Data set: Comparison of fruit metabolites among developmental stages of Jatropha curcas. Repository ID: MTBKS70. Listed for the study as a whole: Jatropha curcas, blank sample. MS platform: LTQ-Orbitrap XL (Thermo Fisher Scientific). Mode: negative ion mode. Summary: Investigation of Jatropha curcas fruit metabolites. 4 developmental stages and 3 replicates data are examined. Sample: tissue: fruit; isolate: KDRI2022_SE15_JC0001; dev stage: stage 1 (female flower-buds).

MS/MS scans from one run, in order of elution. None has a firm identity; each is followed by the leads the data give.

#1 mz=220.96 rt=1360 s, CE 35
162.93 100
The ion is C8H5Cl2O3-. The selected precursor is its M+2 isotope peak.

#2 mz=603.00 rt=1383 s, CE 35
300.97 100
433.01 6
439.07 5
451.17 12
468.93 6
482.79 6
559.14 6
Ion formula probably C28H11O16-. Another ion of the same compound would help confirm this.

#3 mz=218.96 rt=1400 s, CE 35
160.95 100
Ion formula probably C8H5Cl2O3-.

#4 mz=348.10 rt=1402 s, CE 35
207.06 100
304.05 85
Tentatively Ampicillin, CC1(C)SC2C(NC(=O)C(N)c3ccccc3)C(=O)N2C1C(=O)O or a related isomer (C16H19N3O4S, [M-H]-). This scan alone may not settle the call.
Ranked candidates for C16H19N3O4S [M-H]-: Ampicillin, CC1(C)SC2C(NC(=O)C(N)c3ccccc3)C(=O)N2C1C(=O)O, p=68%; Penicillin T, CC1(C)SC2C(NC(=O)Cc3ccc(N)cc3)C(=O)N2C1C(=O)O, p=3%; not listed, p=29%

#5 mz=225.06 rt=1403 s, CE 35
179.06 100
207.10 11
Ion formula probably C7H13O8-. This scan alone may not settle the call.

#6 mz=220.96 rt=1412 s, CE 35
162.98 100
Reads as calcium adduct ion (CaC8H5O3S-).

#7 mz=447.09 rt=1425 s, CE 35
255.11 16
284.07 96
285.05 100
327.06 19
The ion is C21H19O11-. This scan alone may not settle the call.

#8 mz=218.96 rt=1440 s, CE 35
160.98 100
Ion formula probably C8H5Cl2O3-. This scan alone may not settle the call.

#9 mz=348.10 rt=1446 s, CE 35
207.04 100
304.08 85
Tentatively Ampicillin, CC1(C)SC2C(NC(=O)C(N)c3ccccc3)C(=O)N2C1C(=O)O or a related isomer (C16H19N3O4S, [M-H]-). This scan alone may not settle the call.
Ranked candidates for C16H19N3O4S [M-H]-: Ampicillin, CC1(C)SC2C(NC(=O)C(N)c3ccccc3)C(=O)N2C1C(=O)O, p=26%; Penicillin T, CC1(C)SC2C(NC(=O)Cc3ccc(N)cc3)C(=O)N2C1C(=O)O, p=7%; not listed, p=67%

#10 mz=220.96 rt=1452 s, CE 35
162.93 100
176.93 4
The ion is C8H5Cl2O3-. The selected precursor is its M+2 isotope peak.

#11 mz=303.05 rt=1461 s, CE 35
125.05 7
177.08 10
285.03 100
Ion formula probably C15H11O7-. This scan alone may not settle the call.

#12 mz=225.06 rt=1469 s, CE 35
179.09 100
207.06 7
Ion formula probably C7H13O8-. This scan alone may not settle the call.

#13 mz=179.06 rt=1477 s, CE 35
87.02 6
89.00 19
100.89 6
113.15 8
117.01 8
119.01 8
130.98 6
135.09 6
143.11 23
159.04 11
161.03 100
Ion formula probably C6H11O6-. Another ion of the same compound would help confirm this.

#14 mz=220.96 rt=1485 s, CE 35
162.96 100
The ion is C8H5Cl2O3-. The selected precursor is its M+2 isotope peak.

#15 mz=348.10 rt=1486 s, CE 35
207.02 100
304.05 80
Ion formula probably C16H18N3O4S-. This scan alone may not settle the call.
